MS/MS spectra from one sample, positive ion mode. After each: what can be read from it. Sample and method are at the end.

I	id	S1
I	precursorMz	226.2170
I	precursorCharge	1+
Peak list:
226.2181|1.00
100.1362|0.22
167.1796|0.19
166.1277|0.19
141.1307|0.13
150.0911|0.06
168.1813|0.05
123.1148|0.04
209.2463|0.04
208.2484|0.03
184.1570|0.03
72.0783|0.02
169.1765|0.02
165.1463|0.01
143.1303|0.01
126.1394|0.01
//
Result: Best ion formula, uncertain: C14H28NO+. A better scan would help confirm this. Eluted at 29.0 min.

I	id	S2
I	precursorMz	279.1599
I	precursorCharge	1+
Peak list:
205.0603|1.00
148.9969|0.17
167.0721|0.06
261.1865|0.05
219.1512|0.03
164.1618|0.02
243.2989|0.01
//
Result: The ion is C16H23O4+. A better scan would help confirm this. Much of the strong signal is not assigned to this ion. Eluted at 31.3 min.

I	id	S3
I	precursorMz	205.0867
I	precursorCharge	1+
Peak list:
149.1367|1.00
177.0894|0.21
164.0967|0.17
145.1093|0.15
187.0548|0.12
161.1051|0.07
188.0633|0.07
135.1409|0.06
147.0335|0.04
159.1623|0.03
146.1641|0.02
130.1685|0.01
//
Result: The ion is C12H13O3+. A better scan would help confirm this. Much of the strong signal is not assigned to this ion. Eluted at 30.5 min.

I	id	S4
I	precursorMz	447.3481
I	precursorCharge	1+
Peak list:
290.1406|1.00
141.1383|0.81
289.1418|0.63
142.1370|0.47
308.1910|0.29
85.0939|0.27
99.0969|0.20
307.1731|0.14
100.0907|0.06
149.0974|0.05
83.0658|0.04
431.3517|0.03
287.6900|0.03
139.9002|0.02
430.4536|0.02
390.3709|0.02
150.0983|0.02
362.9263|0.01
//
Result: Best ion formula, uncertain: C28H47O4+. Much of the strong signal is not assigned to this ion. Eluted at 29.1 min.

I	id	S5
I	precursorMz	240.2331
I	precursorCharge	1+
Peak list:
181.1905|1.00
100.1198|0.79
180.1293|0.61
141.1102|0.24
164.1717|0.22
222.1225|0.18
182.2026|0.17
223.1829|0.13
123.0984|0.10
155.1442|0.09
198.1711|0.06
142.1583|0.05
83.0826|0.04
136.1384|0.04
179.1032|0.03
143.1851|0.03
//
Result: Best ion formula, uncertain: C15H30NO+. A better scan would help confirm this. Eluted at 31.5 min.

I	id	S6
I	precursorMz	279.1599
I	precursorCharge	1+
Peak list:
149.0239|1.00 C8H5O3+ (C8H18O lost)
279.1569|0.08
197.0281|0.02
101.8882|0.02
224.9026|0.01
159.9820|0.01
//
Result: Ion C16H23O4+, likely [M+H]+ of C16H22O4; structure open. Class: Benzene and substituted derivatives. Eluted at 30.7 min.
Chance of each structure for C16H22O4 [M+H]+: Dibutyl phthalate, CCCCOC(=O)c1ccccc1C(=O)OCCCC (0.30); Diisobutyl phthalate, CC(C)COC(=O)c1ccccc1C(=O)OCC(C)C (0.07); Octyl hydrogen phthalate, CCCCCCCCOC(=O)c1ccccc1C(=O)O (0.07); other (0.56)

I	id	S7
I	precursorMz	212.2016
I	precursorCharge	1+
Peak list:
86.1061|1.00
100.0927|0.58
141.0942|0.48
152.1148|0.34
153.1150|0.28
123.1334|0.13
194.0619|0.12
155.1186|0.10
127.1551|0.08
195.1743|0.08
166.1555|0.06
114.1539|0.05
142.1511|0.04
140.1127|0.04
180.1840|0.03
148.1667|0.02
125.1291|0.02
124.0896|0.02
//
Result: Best ion formula, uncertain: C13H26NO+. A better scan would help confirm this. Eluted at 30.6 min.

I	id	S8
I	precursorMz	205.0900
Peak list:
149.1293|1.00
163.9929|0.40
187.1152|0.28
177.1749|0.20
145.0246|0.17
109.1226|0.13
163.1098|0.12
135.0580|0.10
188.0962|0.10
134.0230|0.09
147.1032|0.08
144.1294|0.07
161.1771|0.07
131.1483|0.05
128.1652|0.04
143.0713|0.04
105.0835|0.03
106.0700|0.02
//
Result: No annotation. Eluted at 32.4 min.

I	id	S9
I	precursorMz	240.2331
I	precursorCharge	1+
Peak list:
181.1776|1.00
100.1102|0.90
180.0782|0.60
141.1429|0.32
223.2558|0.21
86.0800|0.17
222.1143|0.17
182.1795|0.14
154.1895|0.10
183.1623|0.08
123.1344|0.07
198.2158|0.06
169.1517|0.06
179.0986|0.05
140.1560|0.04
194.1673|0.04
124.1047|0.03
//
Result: Best ion formula, uncertain: C15H30NO+. A better scan would help confirm this. Eluted at 30.6 min.

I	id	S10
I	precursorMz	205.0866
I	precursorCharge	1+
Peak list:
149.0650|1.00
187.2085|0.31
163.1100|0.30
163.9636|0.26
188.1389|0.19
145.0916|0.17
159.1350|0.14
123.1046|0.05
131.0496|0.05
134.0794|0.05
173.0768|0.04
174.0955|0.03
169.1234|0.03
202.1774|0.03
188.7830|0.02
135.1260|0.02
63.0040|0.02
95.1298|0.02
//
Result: Best ion formula, uncertain: C12H13O3+. A better scan would help confirm this. Much of the strong signal is not assigned to this ion. Eluted at 32.0 min.

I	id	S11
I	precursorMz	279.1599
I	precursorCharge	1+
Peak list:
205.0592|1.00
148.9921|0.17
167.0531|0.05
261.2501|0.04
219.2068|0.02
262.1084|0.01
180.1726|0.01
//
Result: The ion is C16H23O4+. A better scan would help confirm this. Much of the strong signal is not assigned to this ion. Eluted at 29.3 min.

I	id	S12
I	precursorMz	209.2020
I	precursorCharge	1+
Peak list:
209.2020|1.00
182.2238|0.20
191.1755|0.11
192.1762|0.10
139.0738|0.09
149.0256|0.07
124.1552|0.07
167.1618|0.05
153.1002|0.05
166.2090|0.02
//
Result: Best ion formula, uncertain: C13H25N2+. A better scan would help confirm this. Eluted at 32.2 min.

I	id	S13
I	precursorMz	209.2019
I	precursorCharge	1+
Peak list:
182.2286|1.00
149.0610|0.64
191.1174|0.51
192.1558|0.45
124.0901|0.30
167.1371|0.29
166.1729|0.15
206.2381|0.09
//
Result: Best ion formula, uncertain: C13H25N2+. A better scan would help confirm this. Eluted at 31.8 min.

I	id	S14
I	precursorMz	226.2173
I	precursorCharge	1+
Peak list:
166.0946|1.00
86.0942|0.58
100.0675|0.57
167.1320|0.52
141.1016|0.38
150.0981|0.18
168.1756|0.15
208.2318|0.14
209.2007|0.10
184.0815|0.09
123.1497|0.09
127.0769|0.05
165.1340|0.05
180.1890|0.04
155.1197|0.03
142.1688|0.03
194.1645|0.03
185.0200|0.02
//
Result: Best ion formula, uncertain: C14H28NO+. A better scan would help confirm this. Eluted at 31.1 min.

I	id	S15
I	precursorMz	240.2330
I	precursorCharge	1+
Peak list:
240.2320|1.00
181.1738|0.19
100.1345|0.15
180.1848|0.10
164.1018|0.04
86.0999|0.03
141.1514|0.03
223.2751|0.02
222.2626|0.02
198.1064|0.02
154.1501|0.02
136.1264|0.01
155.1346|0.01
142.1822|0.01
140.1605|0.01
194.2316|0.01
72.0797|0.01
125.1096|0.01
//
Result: Best ion formula, uncertain: C15H30NO+. A better scan would help confirm this. Eluted at 31.2 min.

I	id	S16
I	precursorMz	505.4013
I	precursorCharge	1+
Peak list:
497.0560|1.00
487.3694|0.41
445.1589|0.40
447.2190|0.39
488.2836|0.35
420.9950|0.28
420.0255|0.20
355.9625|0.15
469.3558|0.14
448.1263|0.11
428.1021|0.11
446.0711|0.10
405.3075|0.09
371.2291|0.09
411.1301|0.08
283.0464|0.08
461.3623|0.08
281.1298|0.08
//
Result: Best ion formula, uncertain: C30H53N2O4+. A better scan would help confirm this. Eluted at 31.0 min.

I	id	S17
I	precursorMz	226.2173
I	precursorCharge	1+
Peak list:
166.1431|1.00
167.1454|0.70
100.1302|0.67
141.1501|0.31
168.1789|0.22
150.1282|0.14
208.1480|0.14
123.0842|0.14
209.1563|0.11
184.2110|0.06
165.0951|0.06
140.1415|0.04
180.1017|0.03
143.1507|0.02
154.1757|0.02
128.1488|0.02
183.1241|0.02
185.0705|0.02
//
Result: Best ion formula, uncertain: C14H28NO+. A better scan would help confirm this. Eluted at 30.8 min.

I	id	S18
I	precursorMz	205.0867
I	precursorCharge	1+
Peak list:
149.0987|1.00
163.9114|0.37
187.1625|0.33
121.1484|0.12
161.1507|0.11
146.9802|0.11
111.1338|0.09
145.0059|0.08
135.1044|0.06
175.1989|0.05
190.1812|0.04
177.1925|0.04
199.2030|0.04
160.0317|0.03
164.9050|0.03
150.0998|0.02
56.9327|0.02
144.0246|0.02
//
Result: Best ion formula, uncertain: C12H13O3+. A better scan would help confirm this. Much of the strong signal is not assigned to this ion. Eluted at 29.9 min.

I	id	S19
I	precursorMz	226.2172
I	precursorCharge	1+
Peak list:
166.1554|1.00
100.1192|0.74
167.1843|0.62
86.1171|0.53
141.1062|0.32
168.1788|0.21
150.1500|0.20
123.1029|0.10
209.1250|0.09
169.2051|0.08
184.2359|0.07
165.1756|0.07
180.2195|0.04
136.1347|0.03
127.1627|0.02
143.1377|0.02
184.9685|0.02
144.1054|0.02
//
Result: Best ion formula, uncertain: C14H28NO+. A better scan would help confirm this. Eluted at 30.2 min.

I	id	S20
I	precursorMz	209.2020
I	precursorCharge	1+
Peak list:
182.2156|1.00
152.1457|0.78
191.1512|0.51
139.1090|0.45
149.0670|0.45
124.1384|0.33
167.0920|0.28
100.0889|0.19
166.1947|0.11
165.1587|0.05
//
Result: The ion is C13H25N2+. A better scan would help confirm this. Eluted at 30.5 min.

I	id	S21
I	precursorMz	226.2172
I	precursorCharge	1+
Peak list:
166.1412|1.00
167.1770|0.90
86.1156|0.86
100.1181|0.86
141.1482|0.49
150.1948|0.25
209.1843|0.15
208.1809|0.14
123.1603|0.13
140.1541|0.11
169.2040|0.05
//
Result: Best ion formula, uncertain: C14H28NO+. A better scan would help confirm this. Eluted at 29.6 min.

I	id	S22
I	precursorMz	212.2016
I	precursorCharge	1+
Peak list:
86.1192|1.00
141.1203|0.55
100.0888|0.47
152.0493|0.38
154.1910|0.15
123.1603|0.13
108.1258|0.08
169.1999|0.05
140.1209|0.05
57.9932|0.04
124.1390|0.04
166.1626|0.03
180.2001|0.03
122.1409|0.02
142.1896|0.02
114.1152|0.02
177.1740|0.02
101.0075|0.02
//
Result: Best ion formula, uncertain: C13H26NO+. Eluted at 31.1 min.

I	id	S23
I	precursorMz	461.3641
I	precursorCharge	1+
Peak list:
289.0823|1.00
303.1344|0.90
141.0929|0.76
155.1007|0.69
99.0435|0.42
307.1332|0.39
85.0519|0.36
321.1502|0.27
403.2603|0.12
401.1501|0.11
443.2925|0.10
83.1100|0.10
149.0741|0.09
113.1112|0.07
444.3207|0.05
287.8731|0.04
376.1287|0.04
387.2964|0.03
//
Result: Best ion formula, uncertain: C29H49O4+. This ion alone may not settle the call. Much of the strong signal is not assigned to this ion. Eluted at 30.3 min.

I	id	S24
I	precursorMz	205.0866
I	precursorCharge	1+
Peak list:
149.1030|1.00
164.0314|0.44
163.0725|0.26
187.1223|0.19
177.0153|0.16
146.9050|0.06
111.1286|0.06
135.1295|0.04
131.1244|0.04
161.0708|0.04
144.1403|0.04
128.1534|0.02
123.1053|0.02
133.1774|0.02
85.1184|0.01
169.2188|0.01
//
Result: Best ion formula, uncertain: C12H13O3+. A better scan would help confirm this. Much of the strong signal is not assigned to this ion. Eluted at 31.4 min.

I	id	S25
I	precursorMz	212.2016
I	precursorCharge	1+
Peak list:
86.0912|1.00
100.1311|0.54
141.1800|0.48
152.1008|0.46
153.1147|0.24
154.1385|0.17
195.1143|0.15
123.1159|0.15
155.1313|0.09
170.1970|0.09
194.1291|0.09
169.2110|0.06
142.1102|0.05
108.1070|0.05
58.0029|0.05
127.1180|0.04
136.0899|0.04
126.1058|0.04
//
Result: Best ion formula, uncertain: C13H26NO+. Eluted at 31.7 min.

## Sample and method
Instrument: LTQ Velos ETD
Preparation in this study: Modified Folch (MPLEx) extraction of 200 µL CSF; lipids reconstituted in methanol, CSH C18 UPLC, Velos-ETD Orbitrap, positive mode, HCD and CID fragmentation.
Run type: pooled QC
Method: lipidomics LC-MS/MS positive mode
Dataset: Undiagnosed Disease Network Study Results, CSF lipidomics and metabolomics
